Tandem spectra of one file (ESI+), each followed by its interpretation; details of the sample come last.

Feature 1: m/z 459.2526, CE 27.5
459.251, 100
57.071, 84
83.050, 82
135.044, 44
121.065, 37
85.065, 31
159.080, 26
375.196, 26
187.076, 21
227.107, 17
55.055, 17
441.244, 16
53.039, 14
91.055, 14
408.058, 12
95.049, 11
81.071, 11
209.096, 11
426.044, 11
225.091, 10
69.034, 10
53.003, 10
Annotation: Ion formula probably C30H35O4+.
Annotated peaks: 459.251: C30H35O4+ precursor; 441.244: C30H33O3+ (loss of H2O); 375.196: C25H27O3+ (loss of C5H8O); 227.107: C15H15O2+; 225.091: C15H13O2+; 209.096: C15H13O+; 187.076: C12H11O2+; 159.080: C11H11O+; 135.044: C8H7O2+; 121.065: C8H9O+; 95.049: C6H7O+; 91.055: C7H7+; 85.065: C5H9O+; 83.050: C5H7O+; 81.071: C6H9+; 69.034: C4H5O+; 57.071: C4H9+; 55.055: C4H7+; 53.039: C4H5+; 53.003: C3HO+

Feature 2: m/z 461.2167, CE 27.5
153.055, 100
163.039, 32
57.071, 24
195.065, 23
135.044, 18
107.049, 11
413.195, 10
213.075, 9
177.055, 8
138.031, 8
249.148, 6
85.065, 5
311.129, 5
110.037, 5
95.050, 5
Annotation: Ion formula probably C25H33O8+.
Annotated peaks: 311.129: C19H19O4+ (loss of C6H14O4); 249.148: C15H21O3+; 213.075: C10H13O5+; 195.065: C10H11O4+; 177.055: C10H9O3+; 163.039: C9H7O3+; 153.055: C8H9O3+; 135.044: C8H7O2+; 107.049: C7H7O+; 95.050: C6H7O+; 85.065: C5H9O+; 57.071: C4H9+

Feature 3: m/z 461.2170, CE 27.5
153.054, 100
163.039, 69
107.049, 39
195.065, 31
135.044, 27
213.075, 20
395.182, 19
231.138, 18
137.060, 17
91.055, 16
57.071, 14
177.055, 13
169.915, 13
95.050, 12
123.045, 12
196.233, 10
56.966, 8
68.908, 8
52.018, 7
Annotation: Ion formula probably C25H33O8+.
Annotated peaks: 231.138: C15H19O2+; 213.075: C10H13O5+; 195.065: C10H11O4+; 177.055: C10H9O3+; 163.039: C9H7O3+; 153.054: C8H9O3+; 137.060: C8H9O2+; 135.044: C8H7O2+; 123.045: C7H7O2+; 107.049: C7H7O+; 95.050: C6H7O+; 91.055: C7H7+; 57.071: C4H9+

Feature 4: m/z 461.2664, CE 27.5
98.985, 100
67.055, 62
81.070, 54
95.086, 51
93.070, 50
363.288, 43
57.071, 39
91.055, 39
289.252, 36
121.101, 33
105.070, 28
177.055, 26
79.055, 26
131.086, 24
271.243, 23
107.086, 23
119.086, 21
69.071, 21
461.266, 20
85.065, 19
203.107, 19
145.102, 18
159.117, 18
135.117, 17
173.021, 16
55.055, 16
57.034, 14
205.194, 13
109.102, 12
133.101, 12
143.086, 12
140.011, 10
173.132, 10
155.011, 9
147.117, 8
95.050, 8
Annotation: Probably LPA 20:3, C23H41O7P, as [M+H]+.
Annotated peaks: 461.266: C23H42O7P+ precursor; 271.243: C20H31+ (loss of C3H11O7P); 205.194: C15H25+; 203.107: C13H15O2+; 177.055: C10H9O3+; 173.132: C13H17+; 173.021: C3H10O6P+; 159.117: C12H15+; 155.011: C3H8O5P+; 147.117: C11H15+; 145.102: C11H13+; 143.086: C11H11+; 140.011: C6H4O4+•; 135.117: C10H15+; 133.101: C10H13+; 131.086: C10H11+; 121.101: C9H13+; 119.086: C9H11+; 109.102: C8H13+; 107.086: C8H11+; 105.070: C8H9+; 98.985: H4O4P+; 95.086: C7H11+; 95.050: C6H7O+; 93.070: C7H9+; 91.055: C7H7+; 85.065: C5H9O+; 81.070: C6H9+; 79.055: C6H7+; 69.071: C5H9+; 67.055: C5H7+; 57.071: C4H9+; 57.034: C3H5O+; 55.055: C4H7+

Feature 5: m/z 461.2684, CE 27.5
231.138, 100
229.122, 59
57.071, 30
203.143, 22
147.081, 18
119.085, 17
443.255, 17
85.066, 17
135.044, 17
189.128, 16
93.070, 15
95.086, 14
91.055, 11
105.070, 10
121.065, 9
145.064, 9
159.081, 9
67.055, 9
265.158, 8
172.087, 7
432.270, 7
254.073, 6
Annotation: Ion formula probably C30H37O4+.
Annotated peaks: 265.158: C19H21O+ (loss of C11H16O3); 231.138: C15H19O2+; 229.122: C15H17O2+; 203.143: C14H19O+; 189.128: C13H17O+; 159.081: C11H11O+; 147.081: C10H11O+; 145.064: C10H9O+; 135.044: C8H7O2+; 121.065: C8H9O+; 119.085: C9H11+; 105.070: C8H9+; 95.086: C7H11+; 93.070: C7H9+; 91.055: C7H7+; 85.066: C5H9O+; 67.055: C5H7+; 57.071: C4H9+

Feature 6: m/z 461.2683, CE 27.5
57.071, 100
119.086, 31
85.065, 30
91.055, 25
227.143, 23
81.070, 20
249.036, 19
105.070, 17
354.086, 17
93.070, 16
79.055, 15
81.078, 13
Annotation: Fragments with one fitting formula: 119.086 C9H11+, 105.070 C8H9+, 93.070 C7H9+, 91.055 C7H7+, 85.065 C5H9O+, 81.070 C6H9+, 79.055 C6H7+. Commonly read as 91.055 (benzyl or tropylium), though other structures fit.

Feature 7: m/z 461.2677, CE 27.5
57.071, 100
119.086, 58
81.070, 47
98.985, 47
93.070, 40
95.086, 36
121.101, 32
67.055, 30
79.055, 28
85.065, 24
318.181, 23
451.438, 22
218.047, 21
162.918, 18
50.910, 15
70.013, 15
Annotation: Fragments with one fitting formula: 121.101 C9H13+, 119.086 C9H11+, 95.086 C7H11+, 93.070 C7H9+, 85.065 C5H9O+, 81.070 C6H9+, 79.055 C6H7+, 67.055 C5H7+.

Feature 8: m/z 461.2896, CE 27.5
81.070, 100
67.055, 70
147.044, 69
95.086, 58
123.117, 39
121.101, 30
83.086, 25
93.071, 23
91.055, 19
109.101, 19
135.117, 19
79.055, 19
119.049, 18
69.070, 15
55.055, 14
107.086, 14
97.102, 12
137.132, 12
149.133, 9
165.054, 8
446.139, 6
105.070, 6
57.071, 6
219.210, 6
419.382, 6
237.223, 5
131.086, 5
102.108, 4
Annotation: Ion formula probably C27H41O6+. This spectrum alone may not be enough to confirm it.
Annotated peaks: 219.210: C16H27+; 165.054: C9H9O3+; 149.133: C11H17+; 147.044: C9H7O2+; 137.132: C10H17+; 135.117: C10H15+; 131.086: C10H11+; 123.117: C9H15+; 121.101: C9H13+; 119.049: C8H7O+; 109.101: C8H13+; 107.086: C8H11+; 105.070: C8H9+; 97.102: C7H13+; 95.086: C7H11+; 93.071: C7H9+; 91.055: C7H7+; 83.086: C6H11+; 81.070: C6H9+; 79.055: C6H7+; 69.070: C5H9+; 67.055: C5H7+; 57.071: C4H9+; 55.055: C4H7+

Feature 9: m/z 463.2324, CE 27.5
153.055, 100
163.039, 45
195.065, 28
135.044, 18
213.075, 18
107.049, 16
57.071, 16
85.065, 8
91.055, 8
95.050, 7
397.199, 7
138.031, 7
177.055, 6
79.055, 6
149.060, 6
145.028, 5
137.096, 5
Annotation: Ion formula probably C25H35O8+.
Annotated peaks: 213.075: C10H13O5+; 195.065: C10H11O4+; 177.055: C10H9O3+; 163.039: C9H7O3+; 153.055: C8H9O3+; 149.060: C9H9O2+; 145.028: C9H5O2+; 137.096: C9H13O+; 135.044: C8H7O2+; 107.049: C7H7O+; 95.050: C6H7O+; 91.055: C7H7+; 85.065: C5H9O+; 79.055: C6H7+; 57.071: C4H9+

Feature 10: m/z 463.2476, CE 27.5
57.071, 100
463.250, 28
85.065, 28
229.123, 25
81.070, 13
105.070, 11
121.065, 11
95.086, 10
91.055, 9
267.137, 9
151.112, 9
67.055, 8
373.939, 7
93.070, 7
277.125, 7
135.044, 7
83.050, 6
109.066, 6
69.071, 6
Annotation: Ion formula probably C29H35O5+.
Annotated peaks: 463.250: C29H35O5+ precursor; 267.137: C18H19O2+ (loss of C11H16O3); 229.123: C15H17O2+; 151.112: C10H15O+; 135.044: C8H7O2+; 121.065: C8H9O+; 109.066: C7H9O+; 105.070: C8H9+; 95.086: C7H11+; 93.070: C7H9+; 91.055: C7H7+; 85.065: C5H9O+; 83.050: C5H7O+; 81.070: C6H9+; 69.071: C5H9+; 67.055: C5H7+; 57.071: C4H9+

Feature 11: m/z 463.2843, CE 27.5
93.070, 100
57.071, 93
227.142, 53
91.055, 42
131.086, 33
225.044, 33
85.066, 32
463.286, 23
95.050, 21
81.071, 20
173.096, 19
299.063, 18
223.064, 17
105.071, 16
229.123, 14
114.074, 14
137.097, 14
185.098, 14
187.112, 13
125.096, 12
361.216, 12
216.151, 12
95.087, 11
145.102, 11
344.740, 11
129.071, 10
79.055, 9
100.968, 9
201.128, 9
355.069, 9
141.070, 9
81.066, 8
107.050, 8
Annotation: Fragments with one fitting formula: 145.102 C11H13+, 141.070 C11H9+, 137.097 C9H13O+, 125.096 C8H13O+, 107.050 C7H7O+, 93.070 C7H9+, 91.055 C7H7+. Commonly read as 91.055 (benzyl or tropylium), though other structures fit.

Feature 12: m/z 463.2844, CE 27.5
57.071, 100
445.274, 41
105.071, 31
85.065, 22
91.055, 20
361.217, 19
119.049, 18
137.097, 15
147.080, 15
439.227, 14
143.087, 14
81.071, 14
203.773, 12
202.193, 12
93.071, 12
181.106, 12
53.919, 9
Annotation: Ion formula probably C30H39O4+.
Annotated peaks: 445.274: C30H37O3+ (loss of H2O); 361.217: C25H29O2+ (loss of C5H10O2); 147.080: C10H11O+; 143.087: C11H11+; 137.097: C9H13O+; 119.049: C8H7O+; 105.071: C8H9+; 93.071: C7H9+; 91.055: C7H7+; 85.065: C5H9O+; 57.071: C4H9+

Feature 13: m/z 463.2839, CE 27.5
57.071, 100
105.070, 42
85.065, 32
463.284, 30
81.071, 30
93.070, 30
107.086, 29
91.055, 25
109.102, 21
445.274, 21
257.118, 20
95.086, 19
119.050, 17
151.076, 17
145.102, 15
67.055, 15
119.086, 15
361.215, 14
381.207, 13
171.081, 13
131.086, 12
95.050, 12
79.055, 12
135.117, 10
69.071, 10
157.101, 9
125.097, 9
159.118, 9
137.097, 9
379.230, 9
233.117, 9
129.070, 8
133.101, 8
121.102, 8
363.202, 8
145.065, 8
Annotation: Ion formula probably C30H39O4+.
Annotated peaks: 463.284: C30H39O4+ precursor; 445.274: C30H37O3+ (loss of H2O); 381.207: C24H29O4+ (loss of C6H10); 257.118: C16H17O3+; 233.117: C14H17O3+; 171.081: C12H11O+; 159.118: C12H15+; 157.101: C12H13+; 151.076: C9H11O2+; 145.102: C11H13+; 145.065: C10H9O+; 137.097: C9H13O+; 135.117: C10H15+; 133.101: C10H13+; 131.086: C10H11+; 129.070: C10H9+; 125.097: C8H13O+; 121.102: C9H13+; 119.086: C9H11+; 119.050: C8H7O+; 109.102: C8H13+; 107.086: C8H11+; 105.070: C8H9+; 95.086: C7H11+; 95.050: C6H7O+; 93.070: C7H9+; 91.055: C7H7+; 85.065: C5H9O+; 81.071: C6H9+; 79.055: C6H7+; 69.071: C5H9+; 67.055: C5H7+; 57.071: C4H9+

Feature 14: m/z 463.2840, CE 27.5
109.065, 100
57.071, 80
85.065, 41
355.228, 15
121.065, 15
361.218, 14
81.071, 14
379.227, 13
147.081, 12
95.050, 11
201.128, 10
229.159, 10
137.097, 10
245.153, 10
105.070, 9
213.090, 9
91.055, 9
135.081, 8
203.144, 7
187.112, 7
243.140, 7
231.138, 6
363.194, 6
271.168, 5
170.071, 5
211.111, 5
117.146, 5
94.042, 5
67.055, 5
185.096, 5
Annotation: Fragments with one fitting formula: 170.071 C10H8N3+, 137.097 C9H13O+, 135.081 C9H11O+, 121.065 C8H9O+, 109.065 C7H9O+, 105.070 C8H9+, 95.050 C6H7O+, 85.065 C5H9O+.

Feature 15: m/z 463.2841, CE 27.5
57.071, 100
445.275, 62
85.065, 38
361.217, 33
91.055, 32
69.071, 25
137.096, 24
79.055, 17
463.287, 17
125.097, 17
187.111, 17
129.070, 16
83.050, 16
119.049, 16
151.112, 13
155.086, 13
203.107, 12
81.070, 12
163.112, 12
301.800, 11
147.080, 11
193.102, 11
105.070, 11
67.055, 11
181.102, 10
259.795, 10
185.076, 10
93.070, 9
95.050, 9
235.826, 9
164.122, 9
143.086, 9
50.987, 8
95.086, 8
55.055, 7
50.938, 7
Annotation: Ion formula probably C30H39O4+.
Annotated peaks: 463.287: C30H39O4+ precursor; 445.275: C30H37O3+ (loss of H2O); 361.217: C25H29O2+ (loss of C5H10O2); 203.107: C13H15O2+; 193.102: C15H13+; 187.111: C13H15O+; 181.102: C14H13+; 163.112: C11H15O+; 155.086: C12H11+; 151.112: C10H15O+; 147.080: C10H11O+; 143.086: C11H11+; 137.096: C9H13O+; 129.070: C10H9+; 125.097: C8H13O+; 119.049: C8H7O+; 105.070: C8H9+; 95.086: C7H11+; 95.050: C6H7O+; 93.070: C7H9+; 91.055: C7H7+; 85.065: C5H9O+; 83.050: C5H7O+; 81.070: C6H9+; 79.055: C6H7+; 69.071: C5H9+; 67.055: C5H7+; 57.071: C4H9+; 55.055: C4H7+

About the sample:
Species named by the depositors: Ginkgo biloba
Mass spectrometer: Q Exactive
Project: Reference metabolome of Ginkgo biloba, several tissues, redundant spectra removed
